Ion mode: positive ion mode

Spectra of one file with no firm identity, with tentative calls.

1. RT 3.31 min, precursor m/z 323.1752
323.175 100 precursor
293.164 1
251.118 1 C16H15N2O+ (C4H8O lost)
244.980 1
225.102 1 C14H13N2O+ (C6H10O lost)
184.977 2
172.075 3 C11H10NO+ (C9H13NO lost)
160.076 2 C10H10NO+ (C10H13NO lost)
136.112 6 C9H14N+ (C11H9NO2 lost)
95.073 1
94.065 1 C6H8N+
92.029 1
88.953 1
81.070 1 C6H9+
ID: [M+H]+ of C20H22N2O2; a weak lead is Quinidinone, C=CC1CN2CCC1CC2C(=O)c1ccnc2ccc(OC)cc12 or something close to it.
Possible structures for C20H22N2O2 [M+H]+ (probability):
Quinidinone, C=CC1CN2CCC1CC2C(=O)c1ccnc2ccc(OC)cc12 (32%)
C=CC1CC23C1CCN2C3C(O)c1ccnc2ccc(OC)cc12 (14%)
C=CC1CC2CCN1C(C(=O)c1ccnc3ccc(OC)cc13)C2 (6%)
C=CC1C2CCN3C(C(O)c4ccnc5ccc(OC)cc45)CC123 (4%)
other (44%)

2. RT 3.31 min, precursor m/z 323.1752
323.175 100 precursor
308.150 1
293.166 2 C19H21N2O+ (CH2O lost)
251.117 4 C16H15N2O+ (C4H8O lost)
184.977 2
172.076 2 C11H10NO+ (C9H13NO lost)
160.076 1 C10H10NO+ (C10H13NO lost)
136.112 6 C9H14N+ (C11H9NO2 lost)
88.953 1
81.070 1 C6H9+
ID: [M+H]+ of C20H22N2O2; a weak lead is Quinidinone, C=CC1CN2CCC1CC2C(=O)c1ccnc2ccc(OC)cc12 or something close to it. Likely class: Quinolines and derivatives.
Possible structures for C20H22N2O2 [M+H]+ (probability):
Quinidinone, C=CC1CN2CCC1CC2C(=O)c1ccnc2ccc(OC)cc12 (45%)
C=CC1CC2CCN1C(C(=O)c1ccnc3ccc(OC)cc13)C2 (6%)
C=CC1CC23C1CCN2C3C(O)c1ccnc2ccc(OC)cc12 (5%)
other (44%)

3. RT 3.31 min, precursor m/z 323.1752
323.175 100 precursor
251.117 1 C16H15N2O+ (C4H8O lost)
184.977 3
172.075 2 C11H10NO+ (C9H13NO lost)
166.967 2
160.076 1 C10H10NO+ (C10H13NO lost)
136.112 6 C9H14N+ (C11H9NO2 lost)
92.030 1
81.070 2 C6H9+
ID: [M+H]+ of C20H22N2O2; a weak lead is Quinidinone, C=CC1CN2CCC1CC2C(=O)c1ccnc2ccc(OC)cc12 or something close to it.
Possible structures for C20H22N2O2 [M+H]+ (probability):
Quinidinone, C=CC1CN2CCC1CC2C(=O)c1ccnc2ccc(OC)cc12 (31%)
C=CC1CC23C1CCN2C3C(O)c1ccnc2ccc(OC)cc12 (14%)
C=CC1CC2CCN1C(C(=O)c1ccnc3ccc(OC)cc13)C2 (6%)
C=CC1C2CCN3C(C(O)c4ccnc5ccc(OC)cc45)CC123 (4%)
other (45%)

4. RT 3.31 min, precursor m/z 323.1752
323.175 100 precursor
184.977 6
172.076 4 C11H10NO+ (C9H13NO lost)
160.076 2 C10H10NO+ (C10H13NO lost)
136.112 10 C9H14N+ (C11H9NO2 lost)
108.081 3 C7H10N+
92.031 2
92.025 2
88.953 3
ID: [M+H]+ of C20H22N2O2; a weak lead is Quinidinone, C=CC1CN2CCC1CC2C(=O)c1ccnc2ccc(OC)cc12 or something close to it.
Possible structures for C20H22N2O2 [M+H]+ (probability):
Quinidinone, C=CC1CN2CCC1CC2C(=O)c1ccnc2ccc(OC)cc12 (31%)
C=CC1CC23C1CCN2C3C(O)c1ccnc2ccc(OC)cc12 (14%)
C=CC1CC2CCN1C(C(=O)c1ccnc3ccc(OC)cc13)C2 (6%)
C=CC1C2CCN3C(C(O)c4ccnc5ccc(OC)cc45)CC123 (4%)
other (45%)

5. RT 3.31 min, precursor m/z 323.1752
323.175 100 precursor
184.977 4
172.076 2 C11H10NO+ (C9H13NO lost)
166.966 2
160.076 2 C10H10NO+ (C10H13NO lost)
136.112 7 C9H14N+ (C11H9NO2 lost)
108.081 3 C7H10N+
92.026 3 C6H4O+•
88.953 2
ID: [M+H]+ of C20H22N2O2; a weak lead is Quinidinone, C=CC1CN2CCC1CC2C(=O)c1ccnc2ccc(OC)cc12 or something close to it.
Possible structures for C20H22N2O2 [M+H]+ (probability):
Quinidinone, C=CC1CN2CCC1CC2C(=O)c1ccnc2ccc(OC)cc12 (31%)
C=CC1CC23C1CCN2C3C(O)c1ccnc2ccc(OC)cc12 (14%)
C=CC1CC2CCN1C(C(=O)c1ccnc3ccc(OC)cc13)C2 (6%)
C=CC1C2CCN3C(C(O)c4ccnc5ccc(OC)cc45)CC123 (4%)
other (45%)

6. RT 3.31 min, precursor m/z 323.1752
323.175 100 precursor
184.977 3
172.075 3 C11H10NO+ (C9H13NO lost)
166.967 2
136.112 6 C9H14N+ (C11H9NO2 lost)
92.030 3
88.953 2
67.055 2 C5H7+
ID: [M+H]+ of C20H22N2O2; a weak lead is Quinidinone, C=CC1CN2CCC1CC2C(=O)c1ccnc2ccc(OC)cc12 or something close to it.
Possible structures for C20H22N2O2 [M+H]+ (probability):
Quinidinone, C=CC1CN2CCC1CC2C(=O)c1ccnc2ccc(OC)cc12 (31%)
C=CC1CC23C1CCN2C3C(O)c1ccnc2ccc(OC)cc12 (14%)
C=CC1CC2CCN1C(C(=O)c1ccnc3ccc(OC)cc13)C2 (6%)
C=CC1C2CCN3C(C(O)c4ccnc5ccc(OC)cc45)CC123 (4%)
other (45%)

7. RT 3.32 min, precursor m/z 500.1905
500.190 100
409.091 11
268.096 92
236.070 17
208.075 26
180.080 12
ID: No confident formula. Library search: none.

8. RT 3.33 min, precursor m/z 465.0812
465.081 76 precursor
447.070 13 C24H15O9+ (H2O lost)
419.074 8
298.048 12 C16H10O6+•
297.073 5
297.039 100 C16H9O6+ (C8H8O4 lost)
285.040 9 C15H9O6+ (C9H8O4 lost)
ID: Ion formula probably C24H17O10+.
